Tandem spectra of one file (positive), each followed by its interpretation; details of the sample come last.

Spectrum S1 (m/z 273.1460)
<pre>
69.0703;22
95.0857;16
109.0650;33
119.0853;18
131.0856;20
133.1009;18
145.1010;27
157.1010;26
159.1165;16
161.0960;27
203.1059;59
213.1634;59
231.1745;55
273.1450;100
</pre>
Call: Low-mass fragments fit 159.1165 C12H15+, 145.1010 C11H13+, 133.1009 C10H13+, 131.0856 C10H11+, 119.0853 C9H11+, 109.0650 C7H9O+, 95.0857 C7H11+, 69.0703 C5H9+. No formula scored well. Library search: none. Retention time: 246 s.

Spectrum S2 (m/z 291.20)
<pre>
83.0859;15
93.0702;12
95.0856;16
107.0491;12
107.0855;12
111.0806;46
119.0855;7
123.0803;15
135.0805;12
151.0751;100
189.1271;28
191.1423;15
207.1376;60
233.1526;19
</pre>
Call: Low-mass fragments fit 83.0859 C6H11+. No formula scored well. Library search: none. Retention time: 239 s.

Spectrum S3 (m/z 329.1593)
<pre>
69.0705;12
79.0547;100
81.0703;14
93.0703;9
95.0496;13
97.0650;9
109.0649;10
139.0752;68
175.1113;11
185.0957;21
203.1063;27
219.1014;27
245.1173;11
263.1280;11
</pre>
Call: Low-mass fragments fit 109.0649 C7H9O+, 97.0650 C6H9O+, 95.0496 C6H7O+, 93.0703 C7H9+, 81.0703 C6H9+, 79.0547 C6H7+, 69.0705 C5H9+. No formula scored well. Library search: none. Retention time: 246 s.

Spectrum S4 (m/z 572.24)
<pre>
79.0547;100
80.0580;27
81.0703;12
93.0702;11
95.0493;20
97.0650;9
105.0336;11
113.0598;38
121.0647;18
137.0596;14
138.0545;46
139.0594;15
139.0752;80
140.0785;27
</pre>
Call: Low-mass fragments fit 121.0647 C8H9O+, 113.0598 C6H9O2+, 97.0650 C6H9O+, 95.0493 C6H7O+, 93.0702 C7H9+, 81.0703 C6H9+, 79.0547 C6H7+. No formula scored well. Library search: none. Retention time: 221 s.

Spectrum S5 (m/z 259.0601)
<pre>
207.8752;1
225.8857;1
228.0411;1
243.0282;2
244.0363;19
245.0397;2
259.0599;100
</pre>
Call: No formula scored well. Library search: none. Retention time: 222 s.

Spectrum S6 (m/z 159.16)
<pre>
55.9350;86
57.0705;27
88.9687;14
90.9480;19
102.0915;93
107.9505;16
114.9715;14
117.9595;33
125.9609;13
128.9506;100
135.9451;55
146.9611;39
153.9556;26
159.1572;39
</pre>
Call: Low-mass fragments fit 102.0915 C5H12NO+. No formula scored well. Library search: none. Retention time: 234 s.

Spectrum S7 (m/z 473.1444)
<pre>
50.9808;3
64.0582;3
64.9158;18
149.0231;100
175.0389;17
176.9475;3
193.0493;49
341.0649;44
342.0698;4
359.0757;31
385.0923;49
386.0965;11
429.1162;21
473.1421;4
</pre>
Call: Low-mass fragments fit 149.0231 C8H5O3+. Commonly read as 149.0231 (phthalate), though other structures fit. No formula scored well. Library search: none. Retention time: 245 s.

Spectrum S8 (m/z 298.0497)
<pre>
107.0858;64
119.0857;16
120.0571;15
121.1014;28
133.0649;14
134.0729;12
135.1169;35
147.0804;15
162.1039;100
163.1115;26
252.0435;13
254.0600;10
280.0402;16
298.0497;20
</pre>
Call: Low-mass fragments fit 119.0857 C9H11+, 107.0858 C8H11+. No formula scored well. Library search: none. Retention time: 223 s.

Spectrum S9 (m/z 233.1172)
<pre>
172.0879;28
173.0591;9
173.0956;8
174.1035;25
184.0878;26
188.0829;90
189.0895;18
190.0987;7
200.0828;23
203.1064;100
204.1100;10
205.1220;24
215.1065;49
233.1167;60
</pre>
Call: No formula scored well. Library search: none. Retention time: 231 s.

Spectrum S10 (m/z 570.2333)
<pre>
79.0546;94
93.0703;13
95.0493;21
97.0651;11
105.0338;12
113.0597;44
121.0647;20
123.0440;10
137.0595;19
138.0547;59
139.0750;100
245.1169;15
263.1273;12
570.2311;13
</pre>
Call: Low-mass fragments fit 138.0547 C7H8NO2+, 123.0440 C7H7O2+, 121.0647 C8H9O+, 113.0597 C6H9O2+, 97.0651 C6H9O+, 95.0493 C6H7O+, 93.0703 C7H9+, 79.0546 C6H7+. No formula scored well. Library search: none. Retention time: 219 s.

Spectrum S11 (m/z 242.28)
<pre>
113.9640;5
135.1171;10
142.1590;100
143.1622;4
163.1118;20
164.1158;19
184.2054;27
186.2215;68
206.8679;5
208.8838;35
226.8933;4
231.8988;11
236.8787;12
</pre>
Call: No formula scored well. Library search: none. Retention time: 223 s.

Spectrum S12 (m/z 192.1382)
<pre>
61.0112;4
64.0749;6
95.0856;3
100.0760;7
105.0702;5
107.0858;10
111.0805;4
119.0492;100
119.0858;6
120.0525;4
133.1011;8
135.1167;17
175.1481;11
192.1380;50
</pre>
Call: Low-mass fragments fit 135.1167 C10H15+, 133.1011 C10H13+, 119.0858 C9H11+, 107.0858 C8H11+, 100.0760 C5H10NO+. No formula scored well. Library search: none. Retention time: 228 s.

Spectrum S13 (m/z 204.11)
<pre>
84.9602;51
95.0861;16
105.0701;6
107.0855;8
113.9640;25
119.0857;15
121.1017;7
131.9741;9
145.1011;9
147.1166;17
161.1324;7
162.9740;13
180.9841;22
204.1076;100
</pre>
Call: Ion formula probably C13H15O2+. What was isolated is the M+1 isotope of that ion. Retention time: 223 s.

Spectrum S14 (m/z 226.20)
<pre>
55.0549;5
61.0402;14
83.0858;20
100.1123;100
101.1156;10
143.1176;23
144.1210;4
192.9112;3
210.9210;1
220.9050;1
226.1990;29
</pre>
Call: Best structure, with high confidence: Dicyclohexylurea, O=C(NC1CCCCC1)NC1CCCCC1 (C13H24N2O, [M+H]+). What was isolated is the M+1 isotope of that ion. Confidence 0.92. Retention time: 241 s.

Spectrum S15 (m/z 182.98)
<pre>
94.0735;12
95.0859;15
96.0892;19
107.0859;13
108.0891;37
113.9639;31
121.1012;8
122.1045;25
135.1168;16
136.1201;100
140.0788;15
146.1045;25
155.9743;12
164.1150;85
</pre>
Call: No formula scored well. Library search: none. Retention time: 224 s.

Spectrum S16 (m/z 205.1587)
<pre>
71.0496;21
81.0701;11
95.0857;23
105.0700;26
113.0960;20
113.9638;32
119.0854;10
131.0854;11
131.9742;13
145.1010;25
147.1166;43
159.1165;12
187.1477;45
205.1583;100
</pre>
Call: Low-mass fragments fit 159.1165 C12H15+, 147.1166 C11H15+, 145.1010 C11H13+, 131.0854 C10H11+, 119.0854 C9H11+, 113.0960 C7H13O+, 105.0700 C8H9+, 95.0857 C7H11+, 81.0701 C6H9+, 71.0496 C4H7O+. No formula scored well. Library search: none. Retention time: 233 s.

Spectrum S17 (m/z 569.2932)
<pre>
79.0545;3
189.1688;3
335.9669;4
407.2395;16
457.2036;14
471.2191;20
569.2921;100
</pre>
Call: Low-mass fragments fit 79.0545 C6H7+. No formula scored well. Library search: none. Retention time: 230 s.

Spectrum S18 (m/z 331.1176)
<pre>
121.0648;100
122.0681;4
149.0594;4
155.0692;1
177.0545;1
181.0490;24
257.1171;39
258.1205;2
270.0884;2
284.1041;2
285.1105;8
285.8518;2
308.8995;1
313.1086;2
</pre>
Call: Low-mass fragments fit 121.0648 C8H9O+. No formula scored well. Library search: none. Retention time: 237 s.

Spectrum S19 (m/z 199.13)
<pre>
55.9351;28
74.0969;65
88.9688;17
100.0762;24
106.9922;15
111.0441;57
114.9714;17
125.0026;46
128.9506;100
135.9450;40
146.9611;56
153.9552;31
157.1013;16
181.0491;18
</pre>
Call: No formula scored well. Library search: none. Retention time: 234 s.

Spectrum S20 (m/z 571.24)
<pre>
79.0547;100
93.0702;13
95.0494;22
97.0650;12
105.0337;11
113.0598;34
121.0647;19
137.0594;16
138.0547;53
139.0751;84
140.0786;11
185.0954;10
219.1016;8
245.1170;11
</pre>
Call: Low-mass fragments fit 138.0547 C7H8NO2+, 121.0647 C8H9O+, 113.0598 C6H9O2+, 97.0650 C6H9O+, 95.0494 C6H7O+, 93.0702 C7H9+, 79.0547 C6H7+. No formula scored well. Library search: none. Retention time: 220 s.

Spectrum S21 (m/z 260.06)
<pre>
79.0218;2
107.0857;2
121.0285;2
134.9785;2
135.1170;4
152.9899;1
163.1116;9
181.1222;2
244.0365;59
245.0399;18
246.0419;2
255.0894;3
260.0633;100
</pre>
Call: No formula scored well. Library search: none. Retention time: 223 s.

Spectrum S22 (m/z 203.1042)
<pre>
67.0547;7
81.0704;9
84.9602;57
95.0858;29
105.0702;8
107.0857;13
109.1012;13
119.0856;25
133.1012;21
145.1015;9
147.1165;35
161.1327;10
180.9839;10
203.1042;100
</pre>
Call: Low-mass fragments fit 147.1165 C11H15+, 133.1012 C10H13+, 119.0856 C9H11+, 109.1012 C8H13+, 107.0857 C8H11+, 105.0702 C8H9+, 95.0858 C7H11+, 81.0704 C6H9+, 67.0547 C5H7+. No formula scored well. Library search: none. Retention time: 226 s.

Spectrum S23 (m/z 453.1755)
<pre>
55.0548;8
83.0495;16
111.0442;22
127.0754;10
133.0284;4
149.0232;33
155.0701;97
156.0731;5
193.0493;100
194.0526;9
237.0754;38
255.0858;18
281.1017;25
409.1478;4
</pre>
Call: Low-mass fragments fit 155.0701 C8H11O3+, 127.0754 C7H11O2+, 111.0442 C6H7O2+, 83.0495 C5H7O+, 55.0548 C4H7+. No formula scored well. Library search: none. Retention time: 236 s.

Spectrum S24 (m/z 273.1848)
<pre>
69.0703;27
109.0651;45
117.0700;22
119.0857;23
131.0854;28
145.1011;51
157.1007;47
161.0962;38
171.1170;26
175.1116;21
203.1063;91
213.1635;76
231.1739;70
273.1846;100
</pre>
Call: Low-mass fragments fit 171.1170 C13H15+, 145.1011 C11H13+, 131.0854 C10H11+, 119.0857 C9H11+, 117.0700 C9H9+, 109.0651 C7H9O+, 69.0703 C5H9+. No formula scored well. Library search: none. Retention time: 247 s.

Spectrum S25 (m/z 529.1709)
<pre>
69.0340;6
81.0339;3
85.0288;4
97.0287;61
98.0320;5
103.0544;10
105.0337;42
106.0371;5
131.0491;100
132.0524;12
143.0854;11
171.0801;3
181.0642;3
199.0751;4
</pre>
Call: Low-mass fragments fit 143.0854 C11H11+, 103.0544 C8H7+, 97.0287 C5H5O2+, 69.0340 C4H5O+. No formula scored well. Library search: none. Retention time: 229 s.

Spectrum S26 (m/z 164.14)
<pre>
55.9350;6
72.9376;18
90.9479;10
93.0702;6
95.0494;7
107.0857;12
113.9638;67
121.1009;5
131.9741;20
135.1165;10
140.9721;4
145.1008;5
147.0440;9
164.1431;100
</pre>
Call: No formula scored well. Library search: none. Retention time: 226 s.

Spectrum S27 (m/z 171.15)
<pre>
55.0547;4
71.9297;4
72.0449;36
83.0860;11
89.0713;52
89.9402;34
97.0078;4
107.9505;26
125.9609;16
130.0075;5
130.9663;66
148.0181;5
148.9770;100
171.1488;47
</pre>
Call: Low-mass fragments fit 89.0713 C3H9N2O+, 83.0860 C6H11+, 72.0449 C3H6NO+. No formula scored well. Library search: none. Retention time: 228 s.

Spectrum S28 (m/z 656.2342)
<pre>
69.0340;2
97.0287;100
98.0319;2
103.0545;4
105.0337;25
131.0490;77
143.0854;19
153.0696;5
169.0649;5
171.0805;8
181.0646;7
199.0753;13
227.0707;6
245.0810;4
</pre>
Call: Low-mass fragments fit 143.0854 C11H11+, 97.0287 C5H5O2+. No formula scored well. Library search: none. Retention time: 228 s.

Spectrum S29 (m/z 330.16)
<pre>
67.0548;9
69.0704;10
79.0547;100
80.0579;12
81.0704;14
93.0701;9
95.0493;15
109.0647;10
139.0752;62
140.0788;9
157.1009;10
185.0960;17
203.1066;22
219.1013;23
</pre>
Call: Low-mass fragments fit 157.1009 C12H13+, 109.0647 C7H9O+, 95.0493 C6H7O+, 93.0701 C7H9+, 81.0704 C6H9+, 79.0547 C6H7+, 69.0704 C5H9+, 67.0548 C5H7+. No formula scored well. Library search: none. Retention time: 247 s.

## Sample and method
Species: Euphorbiaceae
Mass spectrometer: Q-Exactive Plus
Preparation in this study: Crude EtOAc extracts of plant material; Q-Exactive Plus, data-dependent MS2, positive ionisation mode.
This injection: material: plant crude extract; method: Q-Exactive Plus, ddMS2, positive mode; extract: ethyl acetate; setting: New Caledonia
Project: New Caledonian Euphorbiaceae part1
